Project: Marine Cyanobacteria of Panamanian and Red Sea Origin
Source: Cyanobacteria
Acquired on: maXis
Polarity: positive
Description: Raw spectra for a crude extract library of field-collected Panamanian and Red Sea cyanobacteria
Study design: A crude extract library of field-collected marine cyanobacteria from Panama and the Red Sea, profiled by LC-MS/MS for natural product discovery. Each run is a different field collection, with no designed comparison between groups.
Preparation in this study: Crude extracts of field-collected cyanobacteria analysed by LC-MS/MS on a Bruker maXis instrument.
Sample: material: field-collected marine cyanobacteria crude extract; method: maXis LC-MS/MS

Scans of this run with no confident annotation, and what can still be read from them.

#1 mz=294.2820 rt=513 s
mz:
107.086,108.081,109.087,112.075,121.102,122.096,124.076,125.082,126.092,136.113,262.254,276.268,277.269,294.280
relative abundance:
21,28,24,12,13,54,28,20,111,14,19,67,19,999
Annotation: Ion formula probably C19H36NO+. Confidence 0.74.
Assigned peaks: 107.086 C8H11+; 108.081 C7H10N+; 112.075 C6H10NO+; 121.102 C9H13+; 122.096 C8H12N+; 124.076 C7H10NO+; 126.092 C7H12NO+; 136.113 C9H14N+; 262.254 C18H32N+ (loss of CH4O); 276.268 C19H34N+ (loss of H2O); 294.280 C19H36NO+ precursor

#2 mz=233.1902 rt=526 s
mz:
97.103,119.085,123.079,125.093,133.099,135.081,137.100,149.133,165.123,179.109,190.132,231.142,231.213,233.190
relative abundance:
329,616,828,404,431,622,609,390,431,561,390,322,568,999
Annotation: Ion formula probably C16H25O+. Much of the strong signal is not assigned to this ion.

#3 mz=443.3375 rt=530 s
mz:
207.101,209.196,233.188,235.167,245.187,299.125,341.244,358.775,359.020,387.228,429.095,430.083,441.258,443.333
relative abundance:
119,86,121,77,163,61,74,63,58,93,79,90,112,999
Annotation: Ion formula probably C23H48NaO6+. This ion alone may not settle the call.

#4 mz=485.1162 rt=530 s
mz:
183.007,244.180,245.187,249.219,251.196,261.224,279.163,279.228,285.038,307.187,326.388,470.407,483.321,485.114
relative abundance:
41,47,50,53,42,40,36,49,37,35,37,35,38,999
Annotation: Ion formula probably C23H21F3N2NaO3S+. This ion alone may not settle the call.

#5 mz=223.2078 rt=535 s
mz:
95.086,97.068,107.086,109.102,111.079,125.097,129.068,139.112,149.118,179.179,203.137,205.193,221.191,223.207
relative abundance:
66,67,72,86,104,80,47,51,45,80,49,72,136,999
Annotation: Composition C15H27O+; not identified further.

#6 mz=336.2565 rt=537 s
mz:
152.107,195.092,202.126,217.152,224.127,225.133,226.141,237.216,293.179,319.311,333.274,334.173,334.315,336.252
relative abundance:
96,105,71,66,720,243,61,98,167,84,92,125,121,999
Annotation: Ion formula probably C20H34NO3+.

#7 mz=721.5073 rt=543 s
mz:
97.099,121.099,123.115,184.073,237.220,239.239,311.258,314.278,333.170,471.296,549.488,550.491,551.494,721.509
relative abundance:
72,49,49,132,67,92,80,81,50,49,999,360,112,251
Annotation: Likely formula C38H73O10P ([M+H]+, ion C38H74O10P+). Confidence 0.75.
Assigned peaks: 97.099 C7H13+; 237.220 C16H29O+; 239.239 C16H31O+; 311.258 C19H35O3+; 549.488 C35H65O4+; 721.509 C38H74O10P+ precursor

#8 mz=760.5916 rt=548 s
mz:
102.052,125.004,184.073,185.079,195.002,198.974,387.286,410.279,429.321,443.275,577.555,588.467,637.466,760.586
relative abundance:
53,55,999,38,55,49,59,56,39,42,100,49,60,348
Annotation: Likely formula C42H82NO8P ([M+H]+, ion C42H83NO8P+). Likely class: Glycerophospholipids. Confidence 0.88.
Assigned peaks: 184.073 C5H15NO4P+; 387.286 C25H39O3+; 443.275 C20H44O8P+; 577.555 C38H73O3+; 760.586 C42H83NO8P+ precursor

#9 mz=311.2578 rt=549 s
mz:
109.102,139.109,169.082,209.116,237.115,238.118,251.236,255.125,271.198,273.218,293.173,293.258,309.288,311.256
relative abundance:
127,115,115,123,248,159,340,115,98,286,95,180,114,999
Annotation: Ion formula probably C19H35O3+.

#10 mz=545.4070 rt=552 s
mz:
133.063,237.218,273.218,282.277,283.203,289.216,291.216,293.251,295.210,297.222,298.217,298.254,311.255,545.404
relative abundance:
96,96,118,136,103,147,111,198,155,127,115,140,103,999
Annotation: Ion formula probably C28H58NaO8+. This ion alone may not settle the call. Confidence 0.62.
Assigned peaks: 237.218 C14H30NaO+; 291.216 C15H31O5+; 293.251 C19H33O2+; 295.210 C14H31O6+; 311.255 C17H36NaO3+; 545.404 C28H58NaO8+ precursor

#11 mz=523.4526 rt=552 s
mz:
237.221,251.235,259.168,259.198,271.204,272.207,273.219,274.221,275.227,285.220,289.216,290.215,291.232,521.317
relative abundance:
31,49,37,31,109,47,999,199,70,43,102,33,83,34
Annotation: Ion formula probably C34H60NaO2+. Confidence 0.68.

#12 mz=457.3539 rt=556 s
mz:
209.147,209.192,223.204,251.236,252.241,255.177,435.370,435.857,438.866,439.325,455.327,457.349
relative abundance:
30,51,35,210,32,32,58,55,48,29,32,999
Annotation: Ion formula probably C24H50NaO6+. This ion alone may not settle the call.

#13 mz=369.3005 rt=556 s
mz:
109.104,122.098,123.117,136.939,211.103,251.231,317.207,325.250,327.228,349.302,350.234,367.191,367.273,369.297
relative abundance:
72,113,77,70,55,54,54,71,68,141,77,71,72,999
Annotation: Ion formula probably C22H41O4+. This ion alone may not settle the call.

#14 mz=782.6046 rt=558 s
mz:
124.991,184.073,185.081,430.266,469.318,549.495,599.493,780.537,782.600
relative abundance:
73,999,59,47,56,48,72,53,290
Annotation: Ion formula probably C45H85NO7P+.
Assigned peaks: 184.073 C5H15NO4P+; 185.081 C9H13O4+; 549.495 C32H70O4P+; 782.600 C45H85NO7P+ precursor

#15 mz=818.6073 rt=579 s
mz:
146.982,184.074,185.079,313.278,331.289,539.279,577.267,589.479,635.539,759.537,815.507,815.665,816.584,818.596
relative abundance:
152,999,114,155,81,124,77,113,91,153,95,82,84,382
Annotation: Probably PC O-40:7, C48H84NO7P, as [M+H]+. Confidence 0.75.
Assigned peaks: 759.537 C45H76O7P+ (loss of C3H9N)

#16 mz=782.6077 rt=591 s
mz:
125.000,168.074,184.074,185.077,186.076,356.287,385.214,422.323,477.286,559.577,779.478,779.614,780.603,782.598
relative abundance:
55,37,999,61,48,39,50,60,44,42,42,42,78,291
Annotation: Ion formula probably C45H85NO7P+.
Assigned peaks: 125.000 C2H6O4P+; 186.076 C8H12NO4+; 559.577 C39H75O+; 782.598 C45H85NO7P+ precursor

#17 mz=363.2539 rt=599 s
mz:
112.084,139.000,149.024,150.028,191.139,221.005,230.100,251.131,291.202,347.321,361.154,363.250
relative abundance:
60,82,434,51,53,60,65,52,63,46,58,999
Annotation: Ion formula probably C22H35O4+.

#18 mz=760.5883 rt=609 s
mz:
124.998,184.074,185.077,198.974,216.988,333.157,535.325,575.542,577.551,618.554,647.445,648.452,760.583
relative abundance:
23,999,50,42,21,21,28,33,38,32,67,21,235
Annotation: Probably PC 34:1, C42H82NO8P, as [M+H]+. Confidence 0.82.

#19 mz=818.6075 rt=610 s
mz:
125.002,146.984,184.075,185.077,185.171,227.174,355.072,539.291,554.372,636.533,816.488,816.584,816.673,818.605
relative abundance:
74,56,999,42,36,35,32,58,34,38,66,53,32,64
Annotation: Likely formula C48H84NO7P ([M+H]+, ion C48H85NO7P+). Confidence 0.81.
Assigned peaks: 146.984 C4H4O4P+; 818.605 C48H85NO7P+ precursor

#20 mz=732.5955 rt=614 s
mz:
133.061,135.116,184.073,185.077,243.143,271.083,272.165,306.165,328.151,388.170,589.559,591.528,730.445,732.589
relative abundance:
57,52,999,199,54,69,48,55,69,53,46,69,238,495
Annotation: Probably PC O-33:1, C41H82NO7P, as [M+H]+. Confidence 0.75.
Assigned peaks: 135.116 C10H15+; 184.073 C5H15NO4P+; 589.559 C39H73O3+; 732.589 C41H83NO7P+ precursor

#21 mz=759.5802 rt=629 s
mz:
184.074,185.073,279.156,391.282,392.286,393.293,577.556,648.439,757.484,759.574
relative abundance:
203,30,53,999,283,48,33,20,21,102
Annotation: Ion formula probably C44H80NaO8+. Confidence 0.78.
Assigned peaks: 393.293 C22H42NaO4+; 759.574 C44H80NaO8+ precursor

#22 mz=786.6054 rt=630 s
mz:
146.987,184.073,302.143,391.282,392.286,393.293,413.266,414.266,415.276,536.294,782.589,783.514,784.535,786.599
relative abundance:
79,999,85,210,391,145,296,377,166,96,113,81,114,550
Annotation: Ion formula probably C44H85NO8P+. Confidence 0.90.
Assigned peaks: 184.073 C5H15NO4P+; 391.282 C24H39O4+; 786.599 C44H85NO8P+ precursor

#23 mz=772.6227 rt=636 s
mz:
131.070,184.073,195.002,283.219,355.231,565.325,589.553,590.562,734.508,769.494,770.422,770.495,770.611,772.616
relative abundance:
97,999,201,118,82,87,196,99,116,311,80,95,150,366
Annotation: A weak lead: PC O-36:2, C44H86NO7P, [M+H]+. Confidence 0.56.
Assigned peaks: 131.070 C6H11O3+; 184.073 C5H15NO4P+; 772.616 C44H87NO7P+ precursor

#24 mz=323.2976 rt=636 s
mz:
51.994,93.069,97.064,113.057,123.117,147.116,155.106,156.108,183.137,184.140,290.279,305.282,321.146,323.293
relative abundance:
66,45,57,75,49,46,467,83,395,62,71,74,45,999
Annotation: Likely formula C21H38O2 ([M+H]+, ion C21H39O2+). Confidence 0.81.
Assigned peaks: 93.069 C7H9+; 97.064 C6H9O+; 123.117 C9H15+; 147.116 C11H15+; 155.106 C9H15O2+; 183.137 C11H19O2+; 305.282 C21H37O+ (loss of H2O); 323.293 C21H39O2+ precursor

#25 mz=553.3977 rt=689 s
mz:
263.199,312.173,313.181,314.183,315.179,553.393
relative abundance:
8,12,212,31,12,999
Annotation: Likely formula C30H58O5S ([M+Na]+, ion C30H58NaO5S+). Confidence 0.71.
Chance of each structure for C30H58O5S [M+Na]+: Didodecyl 3,3'-sulphinylbispropionate, CCCCCCCCCCCCOC(=O)CC[S+]([O-])CCC(=O)OCCCCCCCCCCCC 0.21; something else 0.79

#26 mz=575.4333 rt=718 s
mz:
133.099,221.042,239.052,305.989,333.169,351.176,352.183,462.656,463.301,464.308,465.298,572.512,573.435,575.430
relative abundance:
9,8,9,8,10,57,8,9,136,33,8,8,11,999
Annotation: Ion formula probably C33H60NaO6+. A better scan would help confirm this. Confidence 0.72.
Assigned peaks: 333.169 C17H26NaO5+; 351.176 C17H28NaO6+; 463.301 C25H44NaO6+; 575.430 C33H60NaO6+ precursor
Chance of each structure for C33H60O6 [M+Na]+: tris(2-ethylhexyl) cyclohexane-1,2,4-tricarboxylate, CCCCC(CC)COC(=O)C1CCC(C(=O)OCC(CC)CCCC)C(C(=O)OCC(CC)CCCC)C1 0.19; tris(2-ethylhexyl) cyclohexane-1,3,5-tricarboxylate, CCCCC(CC)COC(=O)C1CC(C(=O)OCC(CC)CCCC)CC(C(=O)OCC(CC)CCCC)C1 0.06; something else 0.75

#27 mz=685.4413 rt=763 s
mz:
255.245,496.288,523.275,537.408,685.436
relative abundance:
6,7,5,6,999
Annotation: Likely Tris(2,4-di-tert-butylphenyl)phosphate, CC(C)(C)c1ccc(OP(=O)(Oc2ccc(C(C)(C)C)cc2C(C)(C)C)Oc2ccc(C(C)(C)C)cc2C(C)(C)C)c(C(C)(C)C)c1 (C42H63O4P, [M+Na]+). This ion alone may not settle the call. Confidence 0.78.

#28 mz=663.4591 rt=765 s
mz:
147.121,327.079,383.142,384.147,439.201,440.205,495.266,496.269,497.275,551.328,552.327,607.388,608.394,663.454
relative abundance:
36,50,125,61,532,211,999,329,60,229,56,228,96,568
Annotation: Likely Tris(2,4-di-tert-butylphenyl)phosphate, CC(C)(C)c1ccc(OP(=O)(Oc2ccc(C(C)(C)C)cc2C(C)(C)C)Oc2ccc(C(C)(C)C)cc2C(C)(C)C)c(C(C)(C)C)c1 or a close isomer (C42H63O4P, [M+H]+). Confidence 0.75.
Assigned peaks: 383.142 C22H24O4P+; 439.201 C26H32O4P+; 495.266 C30H40O4P+; 551.328 C34H48O4P+; 607.388 C38H56O4P+ (loss of C4H8); 663.454 C42H64O4P+ precursor
Chance of each structure for C42H63O4P [M+H]+: Tris(2,4-di-tert-butylphenyl)phosphate, CC(C)(C)c1ccc(OP(=O)(Oc2ccc(C(C)(C)C)cc2C(C)(C)C)Oc2ccc(C(C)(C)C)cc2C(C)(C)C)c(C(C)(C)C)c1 0.42; something else 0.58

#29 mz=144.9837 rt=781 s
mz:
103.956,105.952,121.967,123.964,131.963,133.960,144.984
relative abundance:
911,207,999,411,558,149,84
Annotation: Likely inorganic or metal-containing ion. Confidence 0.80.
